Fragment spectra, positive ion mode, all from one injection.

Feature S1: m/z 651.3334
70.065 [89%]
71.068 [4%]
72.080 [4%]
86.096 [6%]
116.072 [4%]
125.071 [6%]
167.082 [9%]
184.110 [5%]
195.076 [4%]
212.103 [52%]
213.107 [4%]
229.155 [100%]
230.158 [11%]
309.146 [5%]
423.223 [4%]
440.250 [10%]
Fragments with one fitting formula: 167.082 C8H11N2O2+, 86.096 C5H12N+, 70.065 C4H8N+. Commonly read as 70.065 (proline immonium), though other structures fit. No formula scored well. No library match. RT 595 s.

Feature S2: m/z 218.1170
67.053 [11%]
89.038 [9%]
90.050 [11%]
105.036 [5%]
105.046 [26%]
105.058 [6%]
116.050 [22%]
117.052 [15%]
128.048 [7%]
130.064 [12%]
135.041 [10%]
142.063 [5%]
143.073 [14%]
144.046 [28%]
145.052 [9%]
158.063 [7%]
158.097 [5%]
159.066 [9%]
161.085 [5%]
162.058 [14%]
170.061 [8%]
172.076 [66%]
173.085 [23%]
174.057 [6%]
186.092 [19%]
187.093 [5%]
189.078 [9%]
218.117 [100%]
The ion is C13H16NO2+. This scan alone may not settle the call. RT 595 s.

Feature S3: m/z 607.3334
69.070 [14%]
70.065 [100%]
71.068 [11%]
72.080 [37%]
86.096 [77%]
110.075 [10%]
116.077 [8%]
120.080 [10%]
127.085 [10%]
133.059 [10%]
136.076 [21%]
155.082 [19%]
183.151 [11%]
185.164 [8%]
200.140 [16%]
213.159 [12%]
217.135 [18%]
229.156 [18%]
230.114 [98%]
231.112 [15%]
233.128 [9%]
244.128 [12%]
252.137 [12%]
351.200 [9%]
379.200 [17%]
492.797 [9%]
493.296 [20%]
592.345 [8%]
Fragments with one fitting formula: 155.082 C7H11N2O2+, 136.076 C8H10NO+, 86.096 C5H12N+, 72.080 C4H10N+, 70.065 C4H8N+, 69.070 C5H9+. Commonly read as 136.076 (tyrosine immonium), 86.096 (leucine or isoleucine immonium), 70.065 (proline immonium), though other structures fit. No formula scored well. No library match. RT 595 s.

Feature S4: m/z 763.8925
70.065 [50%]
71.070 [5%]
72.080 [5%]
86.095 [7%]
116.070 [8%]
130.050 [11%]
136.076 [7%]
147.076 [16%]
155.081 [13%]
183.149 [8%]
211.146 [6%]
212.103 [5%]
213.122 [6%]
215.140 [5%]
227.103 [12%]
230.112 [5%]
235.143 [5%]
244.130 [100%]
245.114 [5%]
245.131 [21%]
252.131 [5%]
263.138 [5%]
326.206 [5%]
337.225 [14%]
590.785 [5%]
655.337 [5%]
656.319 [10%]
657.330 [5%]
Fragments with one fitting formula: 147.076 C5H11N2O3+, 136.076 C8H10NO+, 130.050 C5H8NO3+, 116.070 C5H10NO2+, 72.080 C4H10N+, 70.065 C4H8N+. Commonly read as 70.065 (proline immonium), though other structures fit. No formula scored well. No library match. RT 595 s.

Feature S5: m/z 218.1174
57.069 [7%] = C4H9+
94.065 [2%] = C6H8N+
105.034 [5%] = C7H5O+
114.996 [4%]
115.058 [4%]
116.053 [3%]
120.044 [2%] = C7H6NO+ loss of C6H10O
129.052 [2%]
130.066 [6%] = C9H8N+ loss of C4H8O2
133.031 [2%]
134.082 [2%]
139.007 [2%]
142.065 [2%] = C10H8N+ loss of C3H8O2
143.079 [4%]
144.046 [7%]
162.055 [8%] = C9H8NO2+ loss of C4H8
170.061 [2%]
171.091 [2%]
172.076 [19%] = C11H10NO+ loss of C2H6O
173.084 [17%] = C11H11NO+•
174.084 [3%]
174.185 [3%]
184.075 [2%]
186.091 [18%] = C12H12NO+ loss of CH4O
187.096 [4%]
200.082 [2%]
204.106 [4%]
218.118 [100%] = C13H16NO2+ precursor
C13H16NO2+; most likely C13H15NO2 as [M+H]+. No structure assigned. Confidence 0.82. RT 595 s.
Chance of each structure for C13H15NO2 [M+H]+: 0.11 Cn1c(CCCO)cc(=O)c2ccccc21 (in silico) | 0.89 something else

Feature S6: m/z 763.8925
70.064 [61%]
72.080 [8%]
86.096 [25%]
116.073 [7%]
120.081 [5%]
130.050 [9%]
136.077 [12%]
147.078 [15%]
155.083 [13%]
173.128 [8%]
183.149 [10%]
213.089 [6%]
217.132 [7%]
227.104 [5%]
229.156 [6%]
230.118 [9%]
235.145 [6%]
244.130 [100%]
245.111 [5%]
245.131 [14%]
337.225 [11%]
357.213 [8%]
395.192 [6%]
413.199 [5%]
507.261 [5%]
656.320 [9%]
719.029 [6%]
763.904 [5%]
Fragments with one fitting formula: 130.050 C5H8NO3+, 86.096 C5H12N+. Commonly read as 86.096 (leucine or isoleucine immonium), though other structures fit. No formula scored well. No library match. RT 595 s.

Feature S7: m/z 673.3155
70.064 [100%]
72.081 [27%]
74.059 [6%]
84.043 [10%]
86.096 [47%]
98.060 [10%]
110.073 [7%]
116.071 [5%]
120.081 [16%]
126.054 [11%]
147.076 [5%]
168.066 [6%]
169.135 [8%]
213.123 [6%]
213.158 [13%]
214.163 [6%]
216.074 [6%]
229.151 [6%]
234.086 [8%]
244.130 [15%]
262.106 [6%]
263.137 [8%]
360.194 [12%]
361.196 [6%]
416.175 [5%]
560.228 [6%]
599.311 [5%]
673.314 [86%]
Fragments with one fitting formula: 168.066 C8H10NO3+, 147.076 C5H11N2O3+, 120.081 C8H10N+, 116.071 C5H10NO2+, 86.096 C5H12N+, 72.081 C4H10N+. Commonly read as 120.081 (phenylalanine immonium), 86.096 (leucine or isoleucine immonium), though other structures fit. No formula scored well. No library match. RT 595 s.

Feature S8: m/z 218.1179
57.069 [12%] = C4H9+
68.057 [12%]
71.047 [9%]
89.039 [22%] = C7H5+
91.057 [8%]
92.050 [8%] = C6H6N+
105.033 [23%] = C7H5O+
113.062 [9%]
115.056 [14%]
116.050 [33%] = C8H6N+
117.071 [8%]
120.046 [7%]
128.051 [7%]
130.068 [7%]
131.069 [8%]
143.074 [7%] = C10H9N+•
144.043 [16%]
146.062 [8%]
155.060 [7%]
158.061 [9%]
158.098 [10%]
159.067 [15%]
162.062 [7%]
172.075 [72%] = C11H10NO+ loss of C2H6O
173.083 [31%] = C11H11NO+•
186.091 [22%] = C12H12NO+ loss of CH4O
190.080 [9%]
218.118 [100%] = C13H16NO2+ precursor
C13H16NO2+; most likely C13H15NO2 as [M+H]+. No structure assigned. Confidence 0.76. RT 596 s.

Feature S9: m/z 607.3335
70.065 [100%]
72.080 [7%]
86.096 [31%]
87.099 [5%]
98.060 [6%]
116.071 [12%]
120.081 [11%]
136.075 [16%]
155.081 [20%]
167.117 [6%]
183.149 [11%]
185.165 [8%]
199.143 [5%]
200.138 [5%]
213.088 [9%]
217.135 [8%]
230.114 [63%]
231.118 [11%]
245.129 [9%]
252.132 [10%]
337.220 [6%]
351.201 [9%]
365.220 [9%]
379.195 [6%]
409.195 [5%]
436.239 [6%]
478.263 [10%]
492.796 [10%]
Fragments with one fitting formula: 120.081 C8H10N+, 116.071 C5H10NO2+, 98.060 C5H8NO+, 72.080 C4H10N+, 70.065 C4H8N+. Commonly read as 70.065 (proline immonium), though other structures fit. No formula scored well. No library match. RT 596 s.

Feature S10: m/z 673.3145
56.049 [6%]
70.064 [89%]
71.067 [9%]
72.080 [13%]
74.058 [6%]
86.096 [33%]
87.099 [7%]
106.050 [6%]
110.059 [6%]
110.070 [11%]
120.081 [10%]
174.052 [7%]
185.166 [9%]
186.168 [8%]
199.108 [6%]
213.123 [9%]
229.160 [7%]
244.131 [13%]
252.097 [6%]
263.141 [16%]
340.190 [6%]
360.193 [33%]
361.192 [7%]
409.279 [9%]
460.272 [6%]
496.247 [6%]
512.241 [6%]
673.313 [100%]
Fragments with one fitting formula: 120.081 C8H10N+, 106.050 C3H8NO3+, 86.096 C5H12N+. Commonly read as 86.096 (leucine or isoleucine immonium), though other structures fit. No formula scored well. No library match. RT 596 s.

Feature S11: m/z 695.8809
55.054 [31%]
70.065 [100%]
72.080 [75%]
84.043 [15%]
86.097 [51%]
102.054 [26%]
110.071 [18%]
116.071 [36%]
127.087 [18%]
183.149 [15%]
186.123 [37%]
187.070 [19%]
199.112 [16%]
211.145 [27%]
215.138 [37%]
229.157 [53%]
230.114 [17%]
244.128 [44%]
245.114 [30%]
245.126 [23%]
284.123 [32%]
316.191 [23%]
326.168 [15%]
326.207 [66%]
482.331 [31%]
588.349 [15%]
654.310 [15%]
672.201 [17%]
Fragments with one fitting formula: 127.087 C6H11N2O+, 116.071 C5H10NO2+, 110.071 C5H8N3+, 86.097 C5H12N+, 72.080 C4H10N+, 70.065 C4H8N+, 55.054 C4H7+. Commonly read as 110.071 (histidine immonium), 86.097 (leucine or isoleucine immonium), 70.065 (proline immonium), though other structures fit. No formula scored well. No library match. RT 597 s.

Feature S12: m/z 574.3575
70.065 [43%] = C4H8N+
71.061 [2%] = C3H7N2+
71.068 [3%]
72.081 [3%] = C4H10N+
86.096 [7%] = C5H12N+
86.110 [2%]
95.059 [2%] = C3H8N2Na+
101.070 [2%] = C4H9N2O+
116.071 [7%] = C5H10NO2+
120.080 [7%] = C8H10N+
136.076 [2%] = C8H10NO+
144.045 [2%] = C9H6NO+
150.075 [2%]
167.092 [2%] = C6H15O5+
169.134 [3%] = C9H17N2O+
187.113 [2%]
197.129 [5%]
201.125 [2%] = C12H18NaO+
226.120 [2%] = C13H17NNaO+
251.135 [4%] = C8H19N4O5+
305.148 [3%] = C14H22N2NaO4+
318.215 [3%]
390.221 [2%]
461.276 [9%]
462.278 [2%]
473.277 [3%] = C25H37N4O5+
572.344 [2%]
574.357 [100%] = C28H49N5NaO6+ precursor
C28H49N5NaO6+; most likely C28H49N5O6 as [M+Na]+. No structure assigned. This ion alone may not settle the call. Confidence 0.88. RT 597 s.

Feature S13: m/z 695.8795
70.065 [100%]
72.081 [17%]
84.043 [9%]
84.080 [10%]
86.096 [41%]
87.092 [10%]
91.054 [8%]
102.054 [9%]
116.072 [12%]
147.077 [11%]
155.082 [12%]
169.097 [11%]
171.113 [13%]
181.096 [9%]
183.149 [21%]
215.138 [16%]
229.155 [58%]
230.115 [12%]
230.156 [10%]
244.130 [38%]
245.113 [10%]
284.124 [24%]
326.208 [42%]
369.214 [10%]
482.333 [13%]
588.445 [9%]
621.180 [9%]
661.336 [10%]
Fragments with one fitting formula: 171.113 C8H15N2O2+, 155.082 C7H11N2O2+, 147.077 C5H11N2O3+, 102.054 C4H8NO2+, 91.054 C7H7+, 87.092 C4H11N2+, 86.096 C5H12N+, 72.081 C4H10N+, 70.065 C4H8N+. Commonly read as 86.096 (leucine or isoleucine immonium), 70.065 (proline immonium), though other structures fit. No formula scored well. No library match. RT 598 s.

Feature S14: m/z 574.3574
70.065 [23%] = C4H8N+
72.080 [4%] = C4H10N+
86.096 [7%] = C5H12N+
110.071 [2%] = C5H8N3+
116.071 [5%] = C5H10NO2+
120.080 [3%]
130.051 [1%]
132.081 [1%] = C9H10N+
138.053 [2%] = C5H9NNaO2+
154.083 [1%] = C6H13NNaO2+
169.134 [4%] = C9H17N2O+
183.150 [2%] = C10H19N2O+
185.164 [1%]
197.129 [4%] = C10H17N2O2+
211.147 [1%]
215.139 [4%] = C10H19N2O3+
226.120 [1%]
229.154 [5%] = C11H21N2O3+
245.131 [1%]
251.136 [2%] = C8H19N4O5+
251.149 [1%]
265.116 [1%] = C11H18N2NaO4+
305.146 [1%] = C11H21N4O6+
461.273 [6%] = C22H38N4NaO5+
462.274 [5%]
473.275 [4%]
475.281 [2%] = C26H39N2O6+ loss of C2H10N3Na
574.357 [100%] = C28H49N5NaO6+ precursor
C28H49N5NaO6+; most likely C28H49N5O6 as [M+Na]+. No structure assigned. This ion alone may not settle the call. Confidence 0.74. RT 598 s.

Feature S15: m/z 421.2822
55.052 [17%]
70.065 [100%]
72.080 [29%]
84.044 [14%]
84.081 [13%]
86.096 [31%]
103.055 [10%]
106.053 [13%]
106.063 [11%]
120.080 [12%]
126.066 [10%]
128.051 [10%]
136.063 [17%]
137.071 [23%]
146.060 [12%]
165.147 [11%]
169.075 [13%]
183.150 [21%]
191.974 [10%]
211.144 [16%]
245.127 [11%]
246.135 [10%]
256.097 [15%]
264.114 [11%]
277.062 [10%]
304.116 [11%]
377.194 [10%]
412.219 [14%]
Fragments with one fitting formula: 86.096 C5H12N+, 84.081 C5H10N+, 84.044 C4H6NO+, 70.065 C4H8N+. Commonly read as 86.096 (leucine or isoleucine immonium), 70.065 (proline immonium), though other structures fit. No formula scored well. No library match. RT 598 s.

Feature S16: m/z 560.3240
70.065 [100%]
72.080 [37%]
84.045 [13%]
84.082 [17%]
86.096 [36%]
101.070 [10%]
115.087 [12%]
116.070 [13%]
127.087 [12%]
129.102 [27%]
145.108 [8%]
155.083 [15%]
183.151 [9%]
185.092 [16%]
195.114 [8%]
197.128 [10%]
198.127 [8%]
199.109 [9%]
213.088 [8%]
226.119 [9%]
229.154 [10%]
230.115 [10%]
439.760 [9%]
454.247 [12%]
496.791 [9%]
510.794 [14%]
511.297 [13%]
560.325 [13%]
Fragments with one fitting formula: 127.087 C6H11N2O+, 116.070 C5H10NO2+, 115.087 C5H11N2O+, 86.096 C5H12N+, 84.045 C4H6NO+, 72.080 C4H10N+, 70.065 C4H8N+. Commonly read as 86.096 (leucine or isoleucine immonium), 70.065 (proline immonium), though other structures fit. No formula scored well. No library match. RT 598 s.

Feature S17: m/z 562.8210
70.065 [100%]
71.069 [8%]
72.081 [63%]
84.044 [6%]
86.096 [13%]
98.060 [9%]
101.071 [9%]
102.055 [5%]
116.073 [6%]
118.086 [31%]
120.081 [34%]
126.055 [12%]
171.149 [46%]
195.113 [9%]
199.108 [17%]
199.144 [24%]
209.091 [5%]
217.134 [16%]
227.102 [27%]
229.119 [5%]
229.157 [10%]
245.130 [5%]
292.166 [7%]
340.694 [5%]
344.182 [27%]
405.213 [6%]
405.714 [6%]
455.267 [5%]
Fragments with one fitting formula: 171.149 C9H19N2O+, 120.081 C8H10N+, 118.086 C5H12NO2+, 102.055 C4H8NO2+, 101.071 C4H9N2O+, 98.060 C5H8NO+, 86.096 C5H12N+, 84.044 C4H6NO+, 72.081 C4H10N+, 70.065 C4H8N+. Commonly read as 120.081 (phenylalanine immonium), 70.065 (proline immonium), though other structures fit. No formula scored well. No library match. RT 600 s.

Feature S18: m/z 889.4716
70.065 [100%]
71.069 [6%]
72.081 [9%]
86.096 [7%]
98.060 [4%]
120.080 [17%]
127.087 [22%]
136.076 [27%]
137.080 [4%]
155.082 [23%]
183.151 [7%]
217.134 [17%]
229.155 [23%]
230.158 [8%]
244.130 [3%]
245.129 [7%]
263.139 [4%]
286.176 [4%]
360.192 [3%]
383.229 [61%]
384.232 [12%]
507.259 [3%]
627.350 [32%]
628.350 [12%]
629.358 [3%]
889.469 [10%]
Fragments with one fitting formula: 155.082 C7H11N2O2+, 136.076 C8H10NO+, 127.087 C6H11N2O+, 120.080 C8H10N+, 86.096 C5H12N+, 72.081 C4H10N+, 70.065 C4H8N+. Commonly read as 136.076 (tyrosine immonium), 120.080 (phenylalanine immonium), 70.065 (proline immonium), though other structures fit. No formula scored well. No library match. RT 600 s.

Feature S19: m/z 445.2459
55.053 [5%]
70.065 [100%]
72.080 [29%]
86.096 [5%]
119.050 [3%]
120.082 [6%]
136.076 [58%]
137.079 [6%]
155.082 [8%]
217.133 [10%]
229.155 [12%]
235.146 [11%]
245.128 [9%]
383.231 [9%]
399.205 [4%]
Fragments with one fitting formula: 155.082 C7H11N2O2+, 136.076 C8H10NO+, 120.082 C8H10N+, 72.080 C4H10N+, 70.065 C4H8N+. Commonly read as 136.076 (tyrosine immonium), 70.065 (proline immonium), though other structures fit. No formula scored well. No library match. RT 600 s.

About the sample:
Species: Pseudomonas aeruginosa
Instrument: timsTOF Pro
Preparation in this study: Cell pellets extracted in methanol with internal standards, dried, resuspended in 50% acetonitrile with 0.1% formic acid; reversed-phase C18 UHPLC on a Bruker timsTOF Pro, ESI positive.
Run details: strain: isolate CH2690; medium: LB medium; time: grown to OD600 about 2; extract: methanol; method: reversed-phase C18 LC-MS, ESI positive, timsTOF Pro; material: bacterial cell pellet
Study: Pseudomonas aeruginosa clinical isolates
Tags: Pseudomonas aeruginosa
